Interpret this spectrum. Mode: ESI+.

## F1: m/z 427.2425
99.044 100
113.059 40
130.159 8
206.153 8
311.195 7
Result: Tentative composition C21H35N2O7+. Another ion of the same compound would help confirm this. RT 238 s.
Peaks: m/z 311.195 C16H27N2O4+; m/z 206.153 C13H20NO+; m/z 130.159 C8H20N+; m/z 113.059 C6H9O2+; m/z 99.044 C5H7O2+

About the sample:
Organism: Homo sapiens
Instrument: Q Exactive
Sample: method: C18 reverse phase, ESI positive, Q Exactive; clinical group: no disease reported; material: tooth powder; extract: methanol-water (1:1)
Study: phase2 1000 teeth
